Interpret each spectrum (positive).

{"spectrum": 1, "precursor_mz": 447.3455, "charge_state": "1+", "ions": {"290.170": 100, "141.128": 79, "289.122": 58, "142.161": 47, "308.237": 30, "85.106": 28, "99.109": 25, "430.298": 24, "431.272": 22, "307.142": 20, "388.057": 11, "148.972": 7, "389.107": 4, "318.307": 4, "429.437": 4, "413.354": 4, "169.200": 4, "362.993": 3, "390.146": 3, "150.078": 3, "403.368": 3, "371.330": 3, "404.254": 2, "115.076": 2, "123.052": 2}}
Best ion formula, uncertain: C28H47O4+. Some main peaks are unassigned, so the spectrum may be mixed. tR 32.3 min.

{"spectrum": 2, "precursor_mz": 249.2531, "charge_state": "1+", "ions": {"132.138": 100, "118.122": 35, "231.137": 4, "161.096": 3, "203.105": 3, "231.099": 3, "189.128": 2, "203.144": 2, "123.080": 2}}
Small ions: 132.138 C7H18NO+, 118.122 C6H16NO+. tR 32.3 min.

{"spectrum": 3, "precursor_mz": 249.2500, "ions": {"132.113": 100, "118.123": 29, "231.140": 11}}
No confident match or formula. tR 32.1 min.

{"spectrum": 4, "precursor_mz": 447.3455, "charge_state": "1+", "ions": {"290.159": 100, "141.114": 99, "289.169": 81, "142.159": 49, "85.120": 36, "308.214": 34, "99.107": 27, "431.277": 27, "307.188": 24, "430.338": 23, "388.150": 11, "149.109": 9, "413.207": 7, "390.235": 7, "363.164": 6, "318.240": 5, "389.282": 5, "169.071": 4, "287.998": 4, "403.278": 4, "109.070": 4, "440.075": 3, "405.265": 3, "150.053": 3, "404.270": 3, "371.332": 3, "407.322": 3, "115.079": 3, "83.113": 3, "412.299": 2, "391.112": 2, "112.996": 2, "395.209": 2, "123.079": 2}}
Best ion formula, uncertain: C28H47O4+. Some main peaks are unassigned, so the spectrum may be mixed. tR 31.5 min.

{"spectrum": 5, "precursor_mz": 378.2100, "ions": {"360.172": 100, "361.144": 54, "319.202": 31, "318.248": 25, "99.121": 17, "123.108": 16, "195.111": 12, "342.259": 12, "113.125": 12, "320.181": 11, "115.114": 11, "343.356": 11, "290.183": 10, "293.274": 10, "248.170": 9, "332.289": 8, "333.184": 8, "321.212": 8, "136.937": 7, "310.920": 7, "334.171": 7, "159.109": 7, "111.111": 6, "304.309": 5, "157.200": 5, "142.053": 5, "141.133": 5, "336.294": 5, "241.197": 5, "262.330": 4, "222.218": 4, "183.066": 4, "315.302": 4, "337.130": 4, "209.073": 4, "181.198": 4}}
Best ion formula, uncertain: C17H32NO8+. A better scan would help confirm this. tR 31.8 min.

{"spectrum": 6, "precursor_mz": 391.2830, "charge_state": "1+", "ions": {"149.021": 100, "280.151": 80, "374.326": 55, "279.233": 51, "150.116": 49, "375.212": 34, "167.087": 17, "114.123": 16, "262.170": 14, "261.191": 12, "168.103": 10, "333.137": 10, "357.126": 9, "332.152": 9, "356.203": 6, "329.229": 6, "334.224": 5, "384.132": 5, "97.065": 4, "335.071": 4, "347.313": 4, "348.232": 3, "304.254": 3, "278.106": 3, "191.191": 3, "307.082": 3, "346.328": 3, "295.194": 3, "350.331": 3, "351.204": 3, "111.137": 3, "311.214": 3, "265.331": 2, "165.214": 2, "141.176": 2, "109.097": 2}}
Best ion formula, uncertain: C24H39O4+. Some main peaks are unassigned, so the spectrum may be mixed. tR 32.3 min.

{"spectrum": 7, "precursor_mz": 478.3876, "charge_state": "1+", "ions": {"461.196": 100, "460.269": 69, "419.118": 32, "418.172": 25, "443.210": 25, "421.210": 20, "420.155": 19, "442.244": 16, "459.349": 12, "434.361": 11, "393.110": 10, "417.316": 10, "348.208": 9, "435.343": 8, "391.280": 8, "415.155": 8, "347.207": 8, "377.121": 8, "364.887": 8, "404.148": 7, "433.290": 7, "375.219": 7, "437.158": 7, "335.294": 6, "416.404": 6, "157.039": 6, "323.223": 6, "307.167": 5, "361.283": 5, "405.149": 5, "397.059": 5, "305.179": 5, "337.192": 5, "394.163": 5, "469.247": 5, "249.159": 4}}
Best ion formula, uncertain: C29H52NO4+. tR 32.1 min.

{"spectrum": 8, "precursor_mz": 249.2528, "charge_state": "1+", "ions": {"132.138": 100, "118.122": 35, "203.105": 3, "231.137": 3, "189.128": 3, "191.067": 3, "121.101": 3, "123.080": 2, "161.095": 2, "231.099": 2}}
Small ions: 132.138 C7H18NO+, 118.122 C6H16NO+. tR 31.7 min.

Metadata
Organism: Homo sapiens
Instrument: LTQ Velos ETD
Method: LC-MS/MS lipidomics positive mode
Material: blood plasma
Clinical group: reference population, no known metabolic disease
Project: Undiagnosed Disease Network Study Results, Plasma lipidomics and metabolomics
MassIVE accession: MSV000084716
